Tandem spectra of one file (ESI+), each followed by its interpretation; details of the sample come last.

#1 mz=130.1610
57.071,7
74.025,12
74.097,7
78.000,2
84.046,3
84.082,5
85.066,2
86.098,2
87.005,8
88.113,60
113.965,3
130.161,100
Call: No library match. No formula scored well. Mass differences fit C3H6 to 88.113, C4H8 to 74.097. Elutes at 292 s.

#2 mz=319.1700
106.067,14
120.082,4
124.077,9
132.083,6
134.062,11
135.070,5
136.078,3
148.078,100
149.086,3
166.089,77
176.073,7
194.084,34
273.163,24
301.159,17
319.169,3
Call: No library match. No formula scored well. Mass differences fit H2O to 301.159, CH2O2 to 273.163. Elutes at 287 s.

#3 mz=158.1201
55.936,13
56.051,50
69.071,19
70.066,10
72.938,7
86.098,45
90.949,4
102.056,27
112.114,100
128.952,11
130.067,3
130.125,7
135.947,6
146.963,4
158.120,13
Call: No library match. No formula scored well. Mass differences fit CH2O2 to 112.114, C4H8 to 102.056. Elutes at 283 s.

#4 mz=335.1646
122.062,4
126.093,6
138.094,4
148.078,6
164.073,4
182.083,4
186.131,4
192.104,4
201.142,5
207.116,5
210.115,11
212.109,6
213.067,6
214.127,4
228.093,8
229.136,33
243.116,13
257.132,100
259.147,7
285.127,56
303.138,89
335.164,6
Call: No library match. Formula candidates: C22H23O3+ (54% of fragment height). Under C22H23O3+: peaks explained: 303.138 C21H19O2+, 285.127 C21H17O+, 259.147 C20H19+, 257.132 C20H17+, 243.116 C19H15+, 207.116 C16H15+. Mass differences fit CH4O to 303.138. Elutes at 291 s.

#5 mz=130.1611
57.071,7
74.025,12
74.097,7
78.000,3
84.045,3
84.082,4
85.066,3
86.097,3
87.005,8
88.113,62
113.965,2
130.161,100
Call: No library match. No formula scored well. Mass differences fit C3H6 to 88.113, C4H8 to 74.097. Elutes at 283 s.

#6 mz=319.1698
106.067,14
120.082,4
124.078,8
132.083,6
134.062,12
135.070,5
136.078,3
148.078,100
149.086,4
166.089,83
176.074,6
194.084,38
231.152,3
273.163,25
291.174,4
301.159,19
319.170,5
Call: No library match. No formula scored well. Mass differences fit H2O to 301.159, CH2O2 to 273.163. Elutes at 291 s.

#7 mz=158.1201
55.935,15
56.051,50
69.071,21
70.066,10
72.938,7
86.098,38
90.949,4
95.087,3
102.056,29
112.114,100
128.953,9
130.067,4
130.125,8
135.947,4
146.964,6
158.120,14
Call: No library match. No formula scored well. Mass differences fit CH2O2 to 112.114, C4H8 to 102.056. Elutes at 275 s.

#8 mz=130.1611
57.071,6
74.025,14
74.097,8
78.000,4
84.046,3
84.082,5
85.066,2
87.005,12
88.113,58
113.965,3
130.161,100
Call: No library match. No formula scored well. Mass differences fit C3H6 to 88.113, C4H8 to 74.097. Elutes at 276 s.

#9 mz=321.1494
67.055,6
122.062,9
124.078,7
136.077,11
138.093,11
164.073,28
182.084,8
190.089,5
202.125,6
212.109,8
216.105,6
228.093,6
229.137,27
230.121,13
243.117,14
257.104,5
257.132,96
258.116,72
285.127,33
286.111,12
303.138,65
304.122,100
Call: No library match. No formula scored well. Mass differences fit NH3 to 304.122, H2O to 303.138, H2O + NH3 to 286.111, 2 H2O to 285.127. Elutes at 273 s.

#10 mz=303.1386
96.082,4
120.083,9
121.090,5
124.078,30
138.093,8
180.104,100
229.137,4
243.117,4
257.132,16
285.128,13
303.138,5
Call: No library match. No formula scored well. Mass differences fit H2O to 285.128, CH2O2 to 257.132. Elutes at 292 s.

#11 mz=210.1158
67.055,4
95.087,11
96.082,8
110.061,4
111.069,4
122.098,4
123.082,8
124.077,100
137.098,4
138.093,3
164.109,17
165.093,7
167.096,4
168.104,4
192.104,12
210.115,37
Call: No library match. No formula scored well. Mass differences fit H2O to 192.104, CH2O2 to 164.109. Elutes at 279 s.

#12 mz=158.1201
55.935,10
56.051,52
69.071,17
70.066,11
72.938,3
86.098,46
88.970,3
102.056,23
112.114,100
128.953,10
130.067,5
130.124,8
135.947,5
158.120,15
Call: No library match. No formula scored well. Mass differences fit CH2O2 to 112.114, C4H8 to 102.056. Elutes at 289 s.

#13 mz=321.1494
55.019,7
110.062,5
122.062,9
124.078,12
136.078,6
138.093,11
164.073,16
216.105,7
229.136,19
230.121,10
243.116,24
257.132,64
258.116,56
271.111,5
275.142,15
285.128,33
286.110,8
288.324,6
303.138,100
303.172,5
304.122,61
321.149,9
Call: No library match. No formula scored well. Mass differences fit NH3 to 304.122, H2O to 303.138, 2 H2O to 285.128. Elutes at 277 s.

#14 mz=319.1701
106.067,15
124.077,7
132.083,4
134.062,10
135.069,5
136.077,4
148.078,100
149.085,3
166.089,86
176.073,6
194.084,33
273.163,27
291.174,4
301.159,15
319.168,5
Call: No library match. No formula scored well. Mass differences fit H2O to 301.159, CH2O2 to 273.163. Elutes at 283 s.

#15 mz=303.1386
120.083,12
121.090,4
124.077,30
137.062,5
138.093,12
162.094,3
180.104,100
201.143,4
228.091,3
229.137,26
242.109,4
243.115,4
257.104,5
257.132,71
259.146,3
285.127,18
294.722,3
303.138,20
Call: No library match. No formula scored well. Mass differences fit H2O to 285.127, CH2O2 to 257.132. Elutes at 274 s.

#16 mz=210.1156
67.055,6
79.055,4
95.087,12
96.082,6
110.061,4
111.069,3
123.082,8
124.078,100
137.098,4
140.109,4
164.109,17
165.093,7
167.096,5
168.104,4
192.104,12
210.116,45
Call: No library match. No formula scored well. Mass differences fit H2O to 192.104, CH2O2 to 164.109. Elutes at 290 s.

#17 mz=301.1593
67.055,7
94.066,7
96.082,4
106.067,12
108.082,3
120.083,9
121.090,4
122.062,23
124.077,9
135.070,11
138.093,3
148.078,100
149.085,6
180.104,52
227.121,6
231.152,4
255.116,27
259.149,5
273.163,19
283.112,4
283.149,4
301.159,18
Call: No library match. No formula scored well. Mass differences fit CO to 273.163, C2H6O to 255.116. Elutes at 280 s.

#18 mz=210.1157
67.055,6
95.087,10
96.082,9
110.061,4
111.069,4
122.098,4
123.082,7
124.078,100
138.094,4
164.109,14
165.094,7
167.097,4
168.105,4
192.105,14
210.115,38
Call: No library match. No formula scored well. Mass differences fit H2O to 192.105, CH2O2 to 164.109. Elutes at 282 s.

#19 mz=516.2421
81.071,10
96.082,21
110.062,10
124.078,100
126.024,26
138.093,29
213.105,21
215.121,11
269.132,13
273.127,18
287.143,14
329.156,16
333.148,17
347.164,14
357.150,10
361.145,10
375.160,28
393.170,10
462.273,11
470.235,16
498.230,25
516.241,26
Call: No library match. No formula scored well. Mass differences fit H2O to 498.230, CH2O2 to 470.235. Elutes at 289 s.

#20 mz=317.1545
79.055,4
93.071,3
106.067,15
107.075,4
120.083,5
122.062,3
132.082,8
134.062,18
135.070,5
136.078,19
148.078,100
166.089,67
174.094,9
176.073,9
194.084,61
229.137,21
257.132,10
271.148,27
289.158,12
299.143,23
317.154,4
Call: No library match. No formula scored well. Mass differences fit H2O to 299.143, CO to 289.158, CH2O2 to 271.148. Elutes at 283 s.

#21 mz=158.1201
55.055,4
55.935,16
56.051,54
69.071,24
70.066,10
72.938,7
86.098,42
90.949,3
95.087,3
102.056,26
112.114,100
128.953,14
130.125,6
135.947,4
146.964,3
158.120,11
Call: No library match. No formula scored well. Mass differences fit CH2O2 to 112.114, C4H8 to 102.056. Elutes at 278 s.

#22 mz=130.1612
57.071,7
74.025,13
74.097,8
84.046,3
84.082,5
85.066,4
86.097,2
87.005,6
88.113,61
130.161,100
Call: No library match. No formula scored well. Mass differences fit C3H6 to 88.113, C4H8 to 74.097. Elutes at 279 s.

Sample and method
Sample origin: Mus musculus
Mass spectrometer: Q Exactive
Study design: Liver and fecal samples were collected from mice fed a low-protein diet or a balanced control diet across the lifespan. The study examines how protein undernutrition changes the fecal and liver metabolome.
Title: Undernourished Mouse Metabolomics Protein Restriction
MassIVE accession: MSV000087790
